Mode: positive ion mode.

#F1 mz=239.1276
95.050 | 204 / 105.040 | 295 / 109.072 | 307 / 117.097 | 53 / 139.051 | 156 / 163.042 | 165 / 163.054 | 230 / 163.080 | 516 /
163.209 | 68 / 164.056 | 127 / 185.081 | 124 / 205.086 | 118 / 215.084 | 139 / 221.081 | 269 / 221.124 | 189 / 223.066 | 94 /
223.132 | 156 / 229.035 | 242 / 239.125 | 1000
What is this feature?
Tentative composition C13H19O4+. A better scan would help confirm this. Retention 138 s.

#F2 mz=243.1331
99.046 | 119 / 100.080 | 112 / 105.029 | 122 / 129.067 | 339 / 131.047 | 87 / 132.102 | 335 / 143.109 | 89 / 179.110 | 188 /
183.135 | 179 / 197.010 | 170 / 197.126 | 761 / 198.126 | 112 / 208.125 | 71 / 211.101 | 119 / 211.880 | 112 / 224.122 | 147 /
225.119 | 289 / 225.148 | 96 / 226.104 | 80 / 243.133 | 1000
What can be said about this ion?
Likely formula C11H18N2O4 ([M+H]+, ion C11H19N2O4+). Retention 135 s.

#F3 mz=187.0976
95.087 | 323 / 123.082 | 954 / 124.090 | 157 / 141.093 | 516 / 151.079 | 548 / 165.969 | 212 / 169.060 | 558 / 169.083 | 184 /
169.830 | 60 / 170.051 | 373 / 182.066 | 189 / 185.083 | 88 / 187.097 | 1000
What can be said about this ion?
Composition C9H15O4+; not identified further. A better scan would help confirm this. Retention 134 s.

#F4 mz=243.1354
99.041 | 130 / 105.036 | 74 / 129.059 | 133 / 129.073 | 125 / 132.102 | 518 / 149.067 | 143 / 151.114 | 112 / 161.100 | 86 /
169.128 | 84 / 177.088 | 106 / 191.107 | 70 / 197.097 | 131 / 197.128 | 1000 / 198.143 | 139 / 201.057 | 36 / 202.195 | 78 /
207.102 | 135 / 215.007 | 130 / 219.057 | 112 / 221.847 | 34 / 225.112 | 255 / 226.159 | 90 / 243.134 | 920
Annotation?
Likely formula C11H18N2O4 ([M+H]+, ion C11H19N2O4+). Class: Carboxylic acids and derivatives. A better scan would help confirm this. Retention 134 s.
Candidates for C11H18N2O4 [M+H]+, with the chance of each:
Pyroglutamylleucine, CC(C)CC(NC(=O)C1CCC(=O)N1)C(=O)O (0.30)
PyroglutamylIsoleucine, CCC(C)C(NC(=O)C1CCC(=O)N1)C(=O)O (0.30)
not listed (0.40)
Fragment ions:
m/z 132.102 C6H14NO2+
m/z 177.088 C6H13N2O4+ (loss of C5H6)
m/z 197.128 C10H17N2O2+ (loss of CH2O2)
m/z 243.134 C11H19N2O4+ (precursor)

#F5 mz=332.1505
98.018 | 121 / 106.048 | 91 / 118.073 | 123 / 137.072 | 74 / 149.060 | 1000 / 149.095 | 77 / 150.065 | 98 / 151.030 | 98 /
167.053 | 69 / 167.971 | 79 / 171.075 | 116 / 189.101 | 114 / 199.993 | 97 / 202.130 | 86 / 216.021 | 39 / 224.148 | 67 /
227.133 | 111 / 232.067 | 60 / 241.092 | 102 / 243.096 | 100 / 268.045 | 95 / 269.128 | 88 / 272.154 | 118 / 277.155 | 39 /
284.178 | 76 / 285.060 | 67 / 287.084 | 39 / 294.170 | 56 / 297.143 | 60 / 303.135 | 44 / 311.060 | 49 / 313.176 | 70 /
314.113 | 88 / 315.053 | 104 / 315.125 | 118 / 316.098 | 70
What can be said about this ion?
Likely formula C18H18O5 ([M+NH4]+, ion C18H22NO5+). A better scan would help confirm this. Retention 140 s.
Candidates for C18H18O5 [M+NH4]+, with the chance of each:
Diethylene glycol dibenzoate, O=C(OCCOCCOC(=O)c1ccccc1)c1ccccc1 (0.32)
not listed (0.68)
Fragment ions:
m/z 149.060 C9H9O2+
m/z 149.095 C10H13O+
m/z 315.125 C18H19O5+ (loss of NH3)

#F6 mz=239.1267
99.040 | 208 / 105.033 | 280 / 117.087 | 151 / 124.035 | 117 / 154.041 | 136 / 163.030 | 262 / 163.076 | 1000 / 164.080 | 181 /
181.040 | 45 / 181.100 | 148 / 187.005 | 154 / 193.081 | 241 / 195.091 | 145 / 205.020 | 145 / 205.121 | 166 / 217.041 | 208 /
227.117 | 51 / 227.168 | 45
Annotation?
Tentative composition C13H19O4+. Retention 139 s.

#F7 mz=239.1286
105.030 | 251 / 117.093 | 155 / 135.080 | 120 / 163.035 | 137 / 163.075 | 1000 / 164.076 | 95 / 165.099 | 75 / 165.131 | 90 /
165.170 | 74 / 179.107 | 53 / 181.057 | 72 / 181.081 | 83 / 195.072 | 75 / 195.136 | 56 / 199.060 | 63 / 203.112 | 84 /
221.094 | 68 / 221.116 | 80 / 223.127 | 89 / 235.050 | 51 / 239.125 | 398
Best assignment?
Likely formula C13H18O4 ([M+H]+, ion C13H19O4+). Class: Benzene and substituted derivatives. A better scan would help confirm this. Retention 136 s.
Candidates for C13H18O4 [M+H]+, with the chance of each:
1-(2-hydroxypropoxy)propan-2-yl benzoate, CC(O)COCC(C)OC(=O)c1ccccc1 (0.17)
1-(1-hydroxypropan-2-yloxy)propan-2-yl benzoate, CC(CO)OCC(C)OC(=O)c1ccccc1 (0.08)
2-(2-hydroxypropoxy)propyl benzoate, CC(O)COC(C)COC(=O)c1ccccc1 (0.08)
3-(3-hydroxypropoxy)propyl benzoate, O=C(OCCCOCCCO)c1ccccc1 (0.05)
2-(1-hydroxypropan-2-yloxy)propyl benzoate, CC(CO)OC(C)COC(=O)c1ccccc1 (0.04)
not listed (0.58)
Fragment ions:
m/z 135.080 C9H11O+
m/z 163.075 C10H11O2+ (loss of C3H8O2)
m/z 179.107 C11H15O2+ (loss of C2H4O2)
m/z 195.136 C12H19O2+ (loss of CO2)
m/z 221.116 C13H17O3+ (loss of H2O)
m/z 239.125 C13H19O4+ (precursor)

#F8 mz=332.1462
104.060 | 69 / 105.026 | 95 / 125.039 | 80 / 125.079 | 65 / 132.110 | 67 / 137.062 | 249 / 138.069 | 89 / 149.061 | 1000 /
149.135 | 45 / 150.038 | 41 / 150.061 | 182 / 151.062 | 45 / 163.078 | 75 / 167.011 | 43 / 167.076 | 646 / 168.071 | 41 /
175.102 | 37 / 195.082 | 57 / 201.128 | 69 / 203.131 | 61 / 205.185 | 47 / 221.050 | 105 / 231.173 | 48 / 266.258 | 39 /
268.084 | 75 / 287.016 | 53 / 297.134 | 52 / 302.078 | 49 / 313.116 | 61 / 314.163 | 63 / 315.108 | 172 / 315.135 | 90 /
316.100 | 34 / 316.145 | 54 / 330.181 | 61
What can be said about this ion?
Tentative composition C18H22NO5+. A better scan would help confirm this. Some main peaks are unassigned, so the spectrum may be mixed. Retention 133 s.

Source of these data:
Sample origin: Homo sapiens
Instrument: maXis
Material: skin swab
Extract: 80% methanol
Clinical group: deceased
Method: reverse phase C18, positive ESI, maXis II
Treatment: decomposition of donor body outdoors
Dataset: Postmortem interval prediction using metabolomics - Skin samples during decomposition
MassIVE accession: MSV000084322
